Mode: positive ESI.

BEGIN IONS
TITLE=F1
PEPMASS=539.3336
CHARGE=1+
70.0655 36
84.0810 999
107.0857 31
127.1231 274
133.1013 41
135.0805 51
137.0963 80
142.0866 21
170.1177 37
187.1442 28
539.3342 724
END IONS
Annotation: Tentative composition C28H47N2O8+. RT 468 s.
Assigned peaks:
- 84.0810 C5H10N+
- 127.1231 C7H15N2+
- 133.1013 C10H13+
- 135.0805 C9H11O+
- 137.0963 C9H13O+
- 539.3342 C28H47N2O8+ precursor

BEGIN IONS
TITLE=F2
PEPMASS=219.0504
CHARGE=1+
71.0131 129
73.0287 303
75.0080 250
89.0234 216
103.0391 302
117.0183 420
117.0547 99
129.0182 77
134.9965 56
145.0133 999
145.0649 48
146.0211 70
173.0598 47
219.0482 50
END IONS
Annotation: Likely formula C8H10O7 ([M+H]+, ion C8H11O7+). RT 469 s.
Assigned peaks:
- 71.0131 C3H3O2+ loss of C5H8O5
- 73.0287 C3H5O2+ loss of C5H6O5
- 75.0080 C2H3O3+ loss of C6H8O4
- 89.0234 C3H5O3+ loss of C5H6O4
- 103.0391 C4H7O3+ loss of C4H4O4
- 117.0183 C4H5O4+ loss of C4H6O3
- 117.0547 C5H9O3+ loss of C3H2O4
- 129.0182 C5H5O4+ loss of C3H6O3
- 145.0133 C5H5O5+ loss of C3H6O2
- 219.0482 C8H11O7+ precursor

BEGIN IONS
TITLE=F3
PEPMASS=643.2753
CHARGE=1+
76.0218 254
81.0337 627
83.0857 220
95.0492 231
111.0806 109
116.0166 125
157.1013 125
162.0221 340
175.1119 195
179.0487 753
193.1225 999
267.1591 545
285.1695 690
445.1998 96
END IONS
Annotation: Tentative composition C34H43O12+. RT 469 s.
Assigned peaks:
- 81.0337 C5H5O+
- 83.0857 C6H11+
- 95.0492 C6H7O+
- 111.0806 C7H11O+
- 157.1013 C12H13+
- 175.1119 C12H15O+
- 179.0487 C13H7O+
- 193.1225 C12H17O2+
- 267.1591 C15H23O4+
- 285.1695 C15H25O5+
- 445.1998 C28H29O5+ loss of C6H14O7

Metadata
Source given for the study: Solanum lycopersicum
Mass spectrometer: Q Exactive
Study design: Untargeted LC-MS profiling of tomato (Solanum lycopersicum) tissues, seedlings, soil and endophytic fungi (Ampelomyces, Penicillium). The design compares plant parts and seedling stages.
Method: Scherzo column, positive ESI, Q Exactive
Extract: methanol-water (1:1)
Material: soil
Study: Tomato Endophyte Positive Mode
Repository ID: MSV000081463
